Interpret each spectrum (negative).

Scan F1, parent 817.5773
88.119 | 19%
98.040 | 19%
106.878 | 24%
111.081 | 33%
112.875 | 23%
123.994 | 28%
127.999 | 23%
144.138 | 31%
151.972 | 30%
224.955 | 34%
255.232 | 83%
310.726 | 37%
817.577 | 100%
Ion formula probably C46H82NaO10-. Another ion of the same compound would help confirm this. Observed at 500 s. CE 35.

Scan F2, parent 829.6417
168.042 | 15% "C4H11NO4P-"
281.247 | 2%
769.619 | 100% "C44H86N2O6P- (C2H4O2 lost)"
Likely the lipid SM 40:2;O2 (C45H89N2O6P, [M+HCOO]-). Confidence 0.86. Observed at 507 s. CE 35.

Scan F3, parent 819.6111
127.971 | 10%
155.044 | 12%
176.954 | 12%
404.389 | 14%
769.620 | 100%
Ion formula probably C45H88O10P-. Observed at 506 s. CE 35.

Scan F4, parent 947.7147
141.119 | 15%
141.126 | 17%
154.046 | 20%
161.823 | 20%
217.838 | 23%
255.231 | 56% "C16H31O2-"
281.247 | 100% "C18H33O2-"
302.049 | 21%
627.459 | 25% "C39H63O6-"
883.689 | 27% "C51H95O11- (C5H4 lost)"
C56H99O11-; most likely C55H98O9 as [M+HCOO]-. No structure assigned. This scan alone may not settle the call. Confidence 0.83. Observed at 509 s. CE 35.

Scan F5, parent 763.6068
125.096 | 9% "C8H13O-"
187.096 | 5% "C9H15O4-"
243.122 | 2%
255.231 | 11% "C16H31O2-"
261.132 | 3%
281.246 | 7% "C18H33O2-"
499.362 | 9% "C28H51O7-"
525.377 | 7% "C30H53O7-"
609.509 | 2%
627.517 | 100% "C37H71O7-"
699.555 | 4%
701.537 | 9% "C43H73O7- (C3H10O lost)"
717.567 | 56% "C44H77O7- (C2H6O lost)"
763.605 | 13% "C46H83O8- precursor"
Ion formula probably C46H83O8-. Observed at 514 s. CE 35.

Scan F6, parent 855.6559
125.096 | 29% "C8H13O-"
168.042 | 10% "C4H11NO4P-"
187.096 | 13% "C9H15O4-"
243.122 | 6% "C12H19O5-"
267.059 | 4%
281.247 | 45% "C18H33O2-"
283.261 | 6% "C18H35O2-"
367.113 | 4%
408.136 | 4%
525.379 | 15%
547.359 | 8%
789.621 | 23%
797.648 | 100% "C46H90N2O6P- (C2H2O2 lost)"
849.391 | 4%
C48H92N2O8P-; most likely C46H89N2O6P as [M+CH3COO]-. No structure assigned. Class: Sphingolipids. Confidence 0.80. Observed at 514 s. CE 35.

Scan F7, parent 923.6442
100.933 | 14%
112.985 | 100% "C2H2NaO4-"
139.163 | 12%
151.861 | 10%
158.975 | 16%
241.931 | 11%
245.006 | 13%
251.763 | 13%
281.246 | 19%
339.377 | 14%
473.332 | 13%
548.312 | 12% "C28H48NNaO6P-"
659.157 | 13%
795.636 | 80%
Ion formula probably C49H93N2NaO10P-. Another ion of the same compound would help confirm this. Confidence 0.83. The spectrum may be mixed. Observed at 498 s. CE 35.

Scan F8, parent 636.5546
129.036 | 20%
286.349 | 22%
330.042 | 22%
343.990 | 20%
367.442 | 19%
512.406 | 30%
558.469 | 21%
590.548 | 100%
Ion formula probably C39H74NO5-. Observed at 515 s. CE 35.

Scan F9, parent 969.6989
96.947 | 7%
98.116 | 6%
104.897 | 8%
195.071 | 11%
255.231 | 16% "C16H31O2-"
279.231 | 59%
281.247 | 100%
287.164 | 19%
444.658 | 12%
820.144 | 12%
887.675 | 30%
905.685 | 37% "C55H94NaO8- (CH2O2 + H2O lost)"
Ion formula probably C56H98NaO11-. Another ion of the same compound would help confirm this. Confidence 0.70. Observed at 505 s. CE 35.

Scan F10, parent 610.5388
82.975 | 18%
136.819 | 21%
145.936 | 20%
215.190 | 20%
256.073 | 25%
320.071 | 20%
564.534 | 100% "C36H70NO3- (CH2O2 lost)"
Ion formula probably C37H72NO5-. Class: Sphingolipids. Confidence 0.70. Observed at 507 s. CE 35.

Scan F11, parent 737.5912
97.065 | 5% "C6H9O-"
125.096 | 70% "C8H13O-"
169.086 | 3%
187.096 | 44% "C9H15O4-"
227.201 | 5% "C14H27O2-"
243.122 | 16% "C12H19O5-"
255.231 | 100% "C16H31O2-"
261.133 | 18% "C12H21O6-"
283.262 | 8% "C18H35O2-"
446.164 | 3%
471.329 | 3%
499.362 | 94% "C28H51O7-"
527.392 | 8% "C30H55O7-"
737.590 | 76% "C44H81O8- precursor"
Ion formula probably C44H81O8-. Observed at 507 s. CE 35.

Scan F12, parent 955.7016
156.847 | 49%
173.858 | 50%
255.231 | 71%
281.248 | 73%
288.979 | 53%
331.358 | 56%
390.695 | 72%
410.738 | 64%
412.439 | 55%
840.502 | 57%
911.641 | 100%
Ion formula probably C61H95O8-. Observed at 508 s. CE 35.

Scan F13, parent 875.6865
112.985 | 2%
132.115 | 3%
135.885 | 3%
168.042 | 21% "C4H11NO4P-"
173.050 | 3%
175.822 | 3%
334.843 | 4%
530.385 | 4%
576.947 | 4%
665.434 | 4%
753.752 | 4%
815.661 | 100% "C46H92N2O7P- (C2H4O2 lost)"
842.390 | 4%
875.687 | 7% "C48H96N2O9P- precursor"
Tentatively the lipid SM 42:1;O3 (C47H95N2O7P, [M+HCOO]-). Confidence 0.69. Observed at 514 s. CE 35.

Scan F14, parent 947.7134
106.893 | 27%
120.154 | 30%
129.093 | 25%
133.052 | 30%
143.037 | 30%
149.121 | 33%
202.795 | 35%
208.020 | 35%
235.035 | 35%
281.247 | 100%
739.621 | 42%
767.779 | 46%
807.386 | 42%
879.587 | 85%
Ion formula probably C56H99O11-. This scan alone may not settle the call. Much of the strong signal is not assigned to this ion. Observed at 505 s. CE 35.

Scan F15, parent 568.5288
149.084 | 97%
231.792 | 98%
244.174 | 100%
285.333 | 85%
Ion formula probably C35H70NO4-. Another ion of the same compound would help confirm this. Much of the strong signal is not assigned to this ion. Observed at 509 s. CE 35.

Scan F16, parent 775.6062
111.081 | 46% "C7H11O-"
173.081 | 44% "C8H13O4-"
229.107 | 19% "C11H17O5-"
247.118 | 18% "C11H19O6-"
255.231 | 12% "C16H31O2-"
281.247 | 100% "C18H33O2-"
283.262 | 16% "C18H35O2-"
463.287 | 19%
511.362 | 81% "C29H51O7-"
513.378 | 23% "C29H53O7-"
595.384 | 14%
597.384 | 31%
729.478 | 40%
775.605 | 74% "C47H83O8- precursor"
Ion formula probably C47H83O8-. Observed at 506 s. CE 35.

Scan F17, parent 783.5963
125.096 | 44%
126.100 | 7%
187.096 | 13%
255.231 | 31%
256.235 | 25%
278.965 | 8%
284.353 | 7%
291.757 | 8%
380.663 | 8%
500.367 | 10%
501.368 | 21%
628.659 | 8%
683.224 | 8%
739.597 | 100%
Ion formula C45H83O10-; adduct and structure open. Another ion of the same compound would help confirm this. Observed at 498 s. CE 35.

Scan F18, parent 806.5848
168.042 | 4% "C4H11NO4P-"
227.816 | 2%
255.231 | 14% "C16H31O2-"
283.262 | 3%
610.512 | 4%
627.518 | 27% "C37H71O7-"
628.521 | 100%
730.572 | 2%
742.610 | 2%
744.604 | 3%
745.610 | 5%
746.614 | 25%
760.617 | 68%
806.587 | 3% "C43H85NO10P- precursor"
Likely the lipid PC 34:0 (C42H84NO8P, [M+HCOO]-). This scan alone may not settle the call. Confidence 0.88. The spectrum may be mixed. Observed at 500 s. CE 35.

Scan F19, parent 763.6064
97.065 | 4% "C6H9O-"
125.096 | 84% "C8H13O-"
187.096 | 42% "C9H15O4-"
243.122 | 22% "C12H19O5-"
255.231 | 66% "C16H31O2-"
261.133 | 18% "C12H21O6-"
281.247 | 54% "C18H33O2-"
283.263 | 4% "C18H35O2-"
499.362 | 75% "C28H51O7-"
525.377 | 40% "C30H53O7-"
627.518 | 100% "C37H71O7-"
701.539 | 6% "C43H73O7- (C3H10O lost)"
717.567 | 48% "C44H77O7- (C2H6O lost)"
763.605 | 85% "C46H83O8- precursor"
Ion formula probably C46H83O8-. Observed at 510 s. CE 35.

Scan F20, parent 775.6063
111.081 | 47% "C7H11O-"
173.081 | 27% "C8H13O4-"
211.096 | 4%
229.107 | 17% "C11H17O5-"
247.117 | 16% "C11H19O6-"
281.247 | 100% "C18H33O2-"
283.263 | 2%
511.361 | 89% "C29H51O7-"
597.381 | 3%
729.480 | 3%
775.605 | 66% "C47H83O8- precursor"
Ion formula probably C47H83O8-. Observed at 500 s. CE 35.

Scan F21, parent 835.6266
125.096 | 37% "C8H13O-"
126.100 | 13%
187.096 | 17% "C9H15O4-"
188.100 | 7%
243.122 | 8% "C12H19O5-"
261.133 | 9% "C12H21O6-"
281.247 | 41% "C18H33O2-"
282.250 | 40%
283.253 | 10%
525.377 | 13% "C30H53O7-"
526.380 | 32%
527.383 | 31% "C26H55O10-"
701.557 | 6% "C40H77O9-"
791.627 | 100%
Ion formula C49H87O10-; adduct and structure open. Class: Glycerolipids. Confidence 0.96. Observed at 508 s. CE 35.

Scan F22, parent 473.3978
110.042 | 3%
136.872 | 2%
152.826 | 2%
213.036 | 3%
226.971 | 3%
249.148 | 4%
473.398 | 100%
Ion formula probably C31H53O3-. This scan alone may not settle the call. Observed at 501 s. CE 35.

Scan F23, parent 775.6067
111.081 | 39% "C7H11O-"
173.081 | 25% "C8H13O4-"
229.107 | 12% "C11H17O5-"
247.117 | 14% "C11H19O6-"
255.231 | 5% "C16H31O2-"
281.247 | 100% "C18H33O2-"
463.286 | 7%
464.287 | 4%
511.362 | 72% "C29H51O7-"
595.384 | 4%
596.386 | 6%
597.384 | 13%
729.480 | 21%
775.606 | 83% "C47H83O8- precursor"
Ion formula probably C47H83O8-. Observed at 502 s. CE 35.

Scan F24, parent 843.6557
168.042 | 13% "C4H11NO4P-"
783.635 | 100% "C45H88N2O6P- (C2H4O2 lost)"
843.644 | 2%
[M+HCOO]- of SM 41:2;O2, C46H91N2O6P. This scan alone may not settle the call. Confidence 0.92. Observed at 515 s. CE 35.

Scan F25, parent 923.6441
100.933 | 23%
100.939 | 10%
105.071 | 14% "C8H9-"
106.857 | 13%
112.098 | 13%
112.985 | 100% "C2H2NaO4-"
156.987 | 19% "C2H2N2NaO5-"
214.174 | 20%
281.247 | 24%
288.942 | 20%
653.723 | 21%
795.637 | 63%
816.503 | 22%
Ion formula probably C49H93N2NaO10P-. Another ion of the same compound would help confirm this. Confidence 0.82. The spectrum may be mixed. Observed at 505 s. CE 35.

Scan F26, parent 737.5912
97.065 | 6% "C6H9O-"
113.024 | 4% "C5H5O3-"
123.081 | 6% "C8H11O-"
125.096 | 97% "C8H13O-"
169.086 | 2%
187.096 | 25% "C9H15O4-"
243.122 | 9% "C12H19O5-"
255.231 | 100% "C16H31O2-"
261.133 | 17% "C12H21O6-"
283.262 | 3%
499.319 | 4%
499.362 | 91% "C28H51O7-"
527.394 | 3%
737.590 | 90% "C44H81O8- precursor"
Ion formula probably C44H81O8-. Observed at 497 s. CE 35.

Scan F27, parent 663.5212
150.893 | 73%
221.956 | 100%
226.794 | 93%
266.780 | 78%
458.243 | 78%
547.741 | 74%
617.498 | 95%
Ion formula probably C38H70F3O5-. Another ion of the same compound would help confirm this. Much of the strong signal is not assigned to this ion. Observed at 512 s. CE 35.

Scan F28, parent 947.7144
189.827 | 14%
247.211 | 15%
253.216 | 28% "C16H29O2-"
255.231 | 66% "C16H31O2-"
279.232 | 17% "C18H31O2-"
281.247 | 100% "C18H33O2-"
288.213 | 14%
309.205 | 23% "C18H29O4-"
376.859 | 18%
403.930 | 16%
639.353 | 15%
785.411 | 19%
883.688 | 64% "C51H95O11- (C5H4 lost)"
Ion formula probably C56H99O11-. Confidence 0.64. Observed at 513 s. CE 35.

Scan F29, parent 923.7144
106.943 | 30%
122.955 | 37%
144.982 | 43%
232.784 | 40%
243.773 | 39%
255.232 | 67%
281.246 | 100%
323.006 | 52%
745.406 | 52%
Ion formula probably C61H95O6-. Much of the strong signal is not assigned to this ion. Observed at 515 s. CE 35.

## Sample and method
Species: Homo sapiens
MS platform: Obitrap ID-X Tribrid
Decomposition stage: Fresh
Time: 2-10 days (fresh, pre-placement)
Clinical group: deceased body donor
Method: HILIC, negative ESI, metabolomics
Material: tibial bone
Project: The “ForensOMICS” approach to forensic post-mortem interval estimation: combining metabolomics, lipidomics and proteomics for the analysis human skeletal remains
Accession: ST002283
